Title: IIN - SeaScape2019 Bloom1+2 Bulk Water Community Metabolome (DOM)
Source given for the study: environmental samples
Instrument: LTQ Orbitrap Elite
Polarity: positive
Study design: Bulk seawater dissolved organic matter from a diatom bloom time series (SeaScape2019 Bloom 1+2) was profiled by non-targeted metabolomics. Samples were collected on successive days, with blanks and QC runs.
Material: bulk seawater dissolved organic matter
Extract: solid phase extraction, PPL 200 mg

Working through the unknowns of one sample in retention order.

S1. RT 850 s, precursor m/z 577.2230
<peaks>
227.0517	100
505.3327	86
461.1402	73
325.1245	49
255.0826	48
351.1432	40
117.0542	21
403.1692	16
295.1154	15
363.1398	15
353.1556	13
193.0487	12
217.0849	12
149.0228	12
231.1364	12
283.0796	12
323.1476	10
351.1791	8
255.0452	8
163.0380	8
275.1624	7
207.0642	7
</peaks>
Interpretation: Likely formula C27H38O12 ([M+Na]+, ion C27H38NaO12+). A better scan would help confirm this. (p = 0.75).
Peak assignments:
  m/z 117.0542 C5H9O3+
  m/z 149.0228 C8H5O3+
  m/z 163.0380 C9H7O3+
  m/z 193.0487 C10H9O4+
  m/z 207.0642 C11H11O4+
  m/z 217.0849 C13H13O3+
  m/z 227.0517 C8H12NaO6+
  m/z 231.1364 C15H19O2+
  m/z 255.0826 C10H16NaO6+
  m/z 275.1624 C17H23O3+
  m/z 283.0796 C13H15O7+
  m/z 295.1154 C15H19O6+
  m/z 323.1476 C17H23O6+
  m/z 325.1245 C14H22NaO7+
  m/z 351.1432 C18H23O7+
  m/z 351.1791 C19H27O6+
  m/z 353.1556 C16H26NaO7+
  m/z 363.1398 C17H24NaO7+
  m/z 461.1402 C21H26NaO10+ (C6H12O2 lost)

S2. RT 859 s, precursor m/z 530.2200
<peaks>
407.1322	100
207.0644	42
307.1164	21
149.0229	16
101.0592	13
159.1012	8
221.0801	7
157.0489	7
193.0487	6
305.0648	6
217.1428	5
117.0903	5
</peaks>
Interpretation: Likely formula C24H32O12 ([M+NH4]+, ion C24H36NO12+). Much of the strong signal is not assigned to this ion.

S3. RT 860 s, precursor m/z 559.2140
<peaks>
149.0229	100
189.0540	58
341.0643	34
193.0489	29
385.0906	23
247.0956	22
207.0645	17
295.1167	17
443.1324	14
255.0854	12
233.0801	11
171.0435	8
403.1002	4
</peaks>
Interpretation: Ion formula probably C29H35O11+. (p = 0.68).
Peak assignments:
  m/z 149.0229 C8H5O3+
  m/z 171.0435 C11H7O2+
  m/z 189.0540 C11H9O3+
  m/z 193.0489 C10H9O4+
  m/z 207.0645 C11H11O4+
  m/z 233.0801 C13H13O4+
  m/z 247.0956 C14H15O4+
  m/z 255.0854 C12H15O6+
  m/z 295.1167 C15H19O6+
  m/z 341.0643 C18H13O7+
  m/z 385.0906 C20H17O8+ (C9H18O3 lost)
  m/z 403.1002 C20H19O9+ (C9H16O2 lost)
  m/z 443.1324 C23H23O9+ (C6H12O2 lost)
